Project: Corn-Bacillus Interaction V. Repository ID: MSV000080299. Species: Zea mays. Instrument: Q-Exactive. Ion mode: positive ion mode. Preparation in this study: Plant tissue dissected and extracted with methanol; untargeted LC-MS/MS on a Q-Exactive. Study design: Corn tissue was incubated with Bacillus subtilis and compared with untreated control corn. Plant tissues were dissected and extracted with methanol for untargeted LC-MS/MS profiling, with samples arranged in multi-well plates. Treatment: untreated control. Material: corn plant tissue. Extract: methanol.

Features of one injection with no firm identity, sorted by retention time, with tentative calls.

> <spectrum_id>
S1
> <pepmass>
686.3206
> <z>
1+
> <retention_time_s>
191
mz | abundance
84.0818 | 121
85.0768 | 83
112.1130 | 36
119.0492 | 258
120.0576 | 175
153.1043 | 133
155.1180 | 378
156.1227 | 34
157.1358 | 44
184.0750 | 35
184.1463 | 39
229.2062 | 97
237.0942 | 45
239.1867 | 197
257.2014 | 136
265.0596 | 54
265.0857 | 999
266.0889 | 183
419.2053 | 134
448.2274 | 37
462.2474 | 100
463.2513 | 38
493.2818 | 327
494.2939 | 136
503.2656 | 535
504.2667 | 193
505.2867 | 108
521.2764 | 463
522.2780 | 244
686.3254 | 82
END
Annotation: By mass alone: 85.0768 C4H9N2+, 84.0818 C5H10N+.

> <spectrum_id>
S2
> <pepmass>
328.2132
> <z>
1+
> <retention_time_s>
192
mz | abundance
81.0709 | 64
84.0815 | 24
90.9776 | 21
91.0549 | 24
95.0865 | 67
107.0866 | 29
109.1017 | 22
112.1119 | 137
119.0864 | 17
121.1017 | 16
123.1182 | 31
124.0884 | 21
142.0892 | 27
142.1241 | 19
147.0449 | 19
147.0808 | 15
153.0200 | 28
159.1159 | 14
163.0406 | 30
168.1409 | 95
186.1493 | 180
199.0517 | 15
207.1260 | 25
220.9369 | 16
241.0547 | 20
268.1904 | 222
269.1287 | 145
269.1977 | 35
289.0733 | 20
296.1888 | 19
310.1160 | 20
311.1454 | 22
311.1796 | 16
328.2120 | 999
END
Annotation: Composition C17H30NO5+; not identified further. A better scan would help confirm this.

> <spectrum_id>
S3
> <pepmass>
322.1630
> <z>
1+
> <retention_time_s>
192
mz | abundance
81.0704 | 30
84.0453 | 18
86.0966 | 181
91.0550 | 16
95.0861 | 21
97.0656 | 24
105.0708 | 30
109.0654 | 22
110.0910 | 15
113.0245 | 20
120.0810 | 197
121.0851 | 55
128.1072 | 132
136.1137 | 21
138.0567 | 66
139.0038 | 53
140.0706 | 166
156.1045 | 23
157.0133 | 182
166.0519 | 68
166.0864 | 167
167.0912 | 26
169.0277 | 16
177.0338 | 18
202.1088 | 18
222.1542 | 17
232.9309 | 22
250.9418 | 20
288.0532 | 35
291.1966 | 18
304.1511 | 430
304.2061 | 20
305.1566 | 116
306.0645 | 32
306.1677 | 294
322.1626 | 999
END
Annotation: Neutral losses: H2O to 304.1511. Fragments: 304.1511 C15H23NNaO4+, 120.0810 C8H10N+. Best ion formula, uncertain: C15H25NNaO5+.

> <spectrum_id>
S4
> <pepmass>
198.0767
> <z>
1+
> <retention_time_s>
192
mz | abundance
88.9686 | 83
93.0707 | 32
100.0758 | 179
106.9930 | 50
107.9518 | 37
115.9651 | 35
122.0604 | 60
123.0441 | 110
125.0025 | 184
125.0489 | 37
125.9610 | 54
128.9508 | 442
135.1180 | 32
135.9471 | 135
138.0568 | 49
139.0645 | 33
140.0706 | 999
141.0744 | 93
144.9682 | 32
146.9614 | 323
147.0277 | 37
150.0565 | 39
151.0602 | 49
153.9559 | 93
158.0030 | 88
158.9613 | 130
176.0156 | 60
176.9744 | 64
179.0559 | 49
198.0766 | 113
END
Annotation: Neutral losses: C2H5NO2 to 123.0441. Best ion formula, uncertain: C9H12NO4+. The call may need more than this one scan.
Structure candidates for C9H11NO4 [M+H]+, most likely first: 2-hydroxy-N-(2-hydroxy-4-methoxyphenyl)acetamide, COc1ccc(NC(=O)CO)c(O)c1, p=0.11 | not listed, p=0.89

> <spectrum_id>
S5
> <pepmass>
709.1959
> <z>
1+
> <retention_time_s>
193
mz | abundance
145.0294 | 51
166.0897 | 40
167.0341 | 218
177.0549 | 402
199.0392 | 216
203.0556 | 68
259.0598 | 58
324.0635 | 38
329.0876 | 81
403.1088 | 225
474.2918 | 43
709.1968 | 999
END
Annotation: [M+Na]+ of C30H38O18; a weak lead is COc1cc(C=CC(=O)OCC2OC(COC(C)=O)(OC3OC(COC(C)=O)C(OC(C)=O)C(O)C3OC(C)=O)C(O)C2O)ccc1O or something close to it. Class: Carboxylic acids and derivatives. A better scan would help confirm this.
Structure candidates for C30H38O18 [M+Na]+, most likely first: COc1cc(C=CC(=O)OC2C(O)C(CO)OC2(COC(C)=O)OC2OC(COC(C)=O)C(O)C(OC(C)=O)C2OC(C)=O)ccc1O, p=0.15 | COc1cc(C=CC(=O)OCC2OC(COC(C)=O)(OC3OC(COC(C)=O)C(OC(C)=O)C(O)C3OC(C)=O)C(O)C2O)ccc1O, p=0.14 | not listed, p=0.71

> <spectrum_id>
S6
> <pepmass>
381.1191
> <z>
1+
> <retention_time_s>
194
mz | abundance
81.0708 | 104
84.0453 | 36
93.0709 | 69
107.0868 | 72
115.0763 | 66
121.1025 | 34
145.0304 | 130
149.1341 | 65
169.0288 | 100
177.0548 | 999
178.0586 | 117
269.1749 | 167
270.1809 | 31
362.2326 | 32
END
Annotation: Best ion formula, uncertain: C18H21O9+. Class: Cinnamic acids and derivatives. A better scan would help confirm this.
Structure candidates for C18H22O10 [M+H-H2O]+, most likely first: COc1cc(C=CC(=O)OCC2OC(O)C(O)C(OC(C)=O)C2O)ccc1O (in silico), p=0.07 | COc1cc(C=CC(=O)OC2C(O)OC(CO)C(O)C2OC(C)=O)ccc1O, p=0.04 | not listed, p=0.89

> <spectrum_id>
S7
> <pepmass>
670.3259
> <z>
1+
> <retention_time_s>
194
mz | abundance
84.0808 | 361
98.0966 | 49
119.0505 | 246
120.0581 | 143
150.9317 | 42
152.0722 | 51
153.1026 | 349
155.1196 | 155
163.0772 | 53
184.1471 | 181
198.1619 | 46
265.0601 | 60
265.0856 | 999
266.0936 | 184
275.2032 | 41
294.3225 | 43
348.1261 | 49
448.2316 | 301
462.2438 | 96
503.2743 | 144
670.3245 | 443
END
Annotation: By mass alone: 153.1026 C8H13N2O+, 84.0808 C5H10N+. Possible markers: 84.0808 (lysine or pipecolate immonium).

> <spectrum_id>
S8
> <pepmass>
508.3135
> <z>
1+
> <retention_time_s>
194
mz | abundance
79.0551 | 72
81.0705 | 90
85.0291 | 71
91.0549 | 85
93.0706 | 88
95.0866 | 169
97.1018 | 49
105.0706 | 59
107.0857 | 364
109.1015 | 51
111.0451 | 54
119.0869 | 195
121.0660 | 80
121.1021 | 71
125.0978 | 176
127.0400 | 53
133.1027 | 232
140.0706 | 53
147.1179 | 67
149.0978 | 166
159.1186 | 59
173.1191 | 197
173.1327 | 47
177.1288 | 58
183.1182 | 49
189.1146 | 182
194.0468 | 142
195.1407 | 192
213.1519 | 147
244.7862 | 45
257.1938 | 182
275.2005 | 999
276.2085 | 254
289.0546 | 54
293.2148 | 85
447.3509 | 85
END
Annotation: By mass alone: 107.0857 C8H11+, 95.0866 C7H11+, 81.0705 C6H9+.

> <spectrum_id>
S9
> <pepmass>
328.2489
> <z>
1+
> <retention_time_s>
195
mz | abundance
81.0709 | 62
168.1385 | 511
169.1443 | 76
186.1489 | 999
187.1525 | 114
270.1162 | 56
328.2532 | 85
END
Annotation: Main product ions: 186.1489 C10H20NO2+, 168.1385 C10H18NO+. Ion C18H34NO4+, likely [M+H]+ of C18H33NO4; structure open.

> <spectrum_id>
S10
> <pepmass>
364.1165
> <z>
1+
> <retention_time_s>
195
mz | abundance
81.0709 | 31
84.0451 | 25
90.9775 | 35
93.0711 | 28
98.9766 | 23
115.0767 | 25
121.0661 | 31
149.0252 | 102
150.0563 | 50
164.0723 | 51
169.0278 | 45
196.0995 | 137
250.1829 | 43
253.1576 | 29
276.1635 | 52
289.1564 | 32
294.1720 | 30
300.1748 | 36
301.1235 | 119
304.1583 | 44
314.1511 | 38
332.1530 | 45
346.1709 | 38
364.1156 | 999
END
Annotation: By mass alone: 84.0451 C4H6NO+, 81.0709 C6H9+. Possible markers: 84.0451 (glutamate or glutamine fragment).

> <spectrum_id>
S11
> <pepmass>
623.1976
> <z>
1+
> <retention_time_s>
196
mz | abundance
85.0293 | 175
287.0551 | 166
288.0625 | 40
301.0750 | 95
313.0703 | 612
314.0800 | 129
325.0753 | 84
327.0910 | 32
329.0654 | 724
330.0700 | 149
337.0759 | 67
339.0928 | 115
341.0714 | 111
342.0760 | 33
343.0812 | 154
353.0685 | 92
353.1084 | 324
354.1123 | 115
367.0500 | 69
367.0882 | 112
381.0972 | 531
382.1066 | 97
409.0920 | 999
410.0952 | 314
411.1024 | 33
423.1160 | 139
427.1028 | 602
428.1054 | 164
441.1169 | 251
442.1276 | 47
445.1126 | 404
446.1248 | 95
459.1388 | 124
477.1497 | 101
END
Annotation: Fragment formulas: 427.1028 C22H19O9+, 329.0654 C17H13O7+, 313.0703 C17H13O6+. Ion C29H35O15+, likely [M+H]+ of C29H34O15; structure open. Class: Flavonoids.

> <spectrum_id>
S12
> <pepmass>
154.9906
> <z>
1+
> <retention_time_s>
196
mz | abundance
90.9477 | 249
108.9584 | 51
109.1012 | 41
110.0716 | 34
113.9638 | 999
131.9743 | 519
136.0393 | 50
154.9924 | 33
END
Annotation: Reads as inorganic or metal-containing ion.

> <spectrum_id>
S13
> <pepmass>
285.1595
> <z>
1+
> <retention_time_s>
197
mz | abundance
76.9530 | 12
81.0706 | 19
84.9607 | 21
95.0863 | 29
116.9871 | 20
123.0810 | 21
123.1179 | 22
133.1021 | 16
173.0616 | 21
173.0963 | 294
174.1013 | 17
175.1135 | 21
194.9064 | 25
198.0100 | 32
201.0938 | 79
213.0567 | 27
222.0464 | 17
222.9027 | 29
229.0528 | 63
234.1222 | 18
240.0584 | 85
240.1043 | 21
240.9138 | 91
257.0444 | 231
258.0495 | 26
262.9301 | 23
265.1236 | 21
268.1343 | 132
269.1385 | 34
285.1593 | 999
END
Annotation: Peaks explained: 268.1343 C17H18NO2+, 173.0963 C12H13O+, 123.1179 C9H15+, 123.0810 C8H11O+, 95.0863 C7H11+, 81.0706 C6H9+. Best ion formula, uncertain: C17H21N2O2+.

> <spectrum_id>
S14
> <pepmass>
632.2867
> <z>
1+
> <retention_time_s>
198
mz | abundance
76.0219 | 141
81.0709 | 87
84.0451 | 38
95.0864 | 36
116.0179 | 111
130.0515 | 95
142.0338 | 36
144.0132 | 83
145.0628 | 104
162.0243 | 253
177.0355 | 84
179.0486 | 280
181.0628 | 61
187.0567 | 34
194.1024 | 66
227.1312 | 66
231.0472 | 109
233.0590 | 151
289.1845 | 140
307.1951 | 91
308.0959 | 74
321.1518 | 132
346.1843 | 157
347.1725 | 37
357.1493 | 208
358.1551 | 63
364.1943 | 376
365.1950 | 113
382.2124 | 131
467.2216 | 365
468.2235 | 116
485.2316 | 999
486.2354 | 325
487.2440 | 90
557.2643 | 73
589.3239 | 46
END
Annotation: Ion C28H46N3O11S+, likely [M+H]+ of C28H45N3O11S; structure open. Class: Carboxylic acids and derivatives. A better scan would help confirm this.

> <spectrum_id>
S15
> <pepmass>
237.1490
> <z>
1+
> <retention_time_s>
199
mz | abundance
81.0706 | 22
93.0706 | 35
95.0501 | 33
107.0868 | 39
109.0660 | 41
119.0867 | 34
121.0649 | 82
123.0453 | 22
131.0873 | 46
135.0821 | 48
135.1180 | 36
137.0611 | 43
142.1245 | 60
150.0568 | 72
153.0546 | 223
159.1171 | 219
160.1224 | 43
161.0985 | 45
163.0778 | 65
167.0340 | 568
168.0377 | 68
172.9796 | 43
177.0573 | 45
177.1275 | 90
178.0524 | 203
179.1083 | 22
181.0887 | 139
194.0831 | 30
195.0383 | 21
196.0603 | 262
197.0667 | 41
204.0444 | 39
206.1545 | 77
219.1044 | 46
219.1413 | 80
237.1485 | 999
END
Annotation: Neutral losses: C2H4O2 to 177.1275. Best ion formula, uncertain: C14H21O3+. A better scan would help confirm this.

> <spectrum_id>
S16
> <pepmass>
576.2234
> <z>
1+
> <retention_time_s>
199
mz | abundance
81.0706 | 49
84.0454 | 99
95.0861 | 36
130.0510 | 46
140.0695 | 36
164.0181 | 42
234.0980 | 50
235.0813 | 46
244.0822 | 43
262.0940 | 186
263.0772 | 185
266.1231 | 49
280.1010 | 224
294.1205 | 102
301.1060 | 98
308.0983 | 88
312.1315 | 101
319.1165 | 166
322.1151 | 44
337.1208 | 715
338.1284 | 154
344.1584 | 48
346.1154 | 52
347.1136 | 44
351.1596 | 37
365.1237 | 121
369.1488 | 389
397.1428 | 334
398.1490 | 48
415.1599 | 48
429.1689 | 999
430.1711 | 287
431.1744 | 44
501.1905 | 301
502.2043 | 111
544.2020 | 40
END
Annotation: Neutral losses: C2H5NO2 to 501.1905. By mass alone: 84.0454 C4H6NO+.
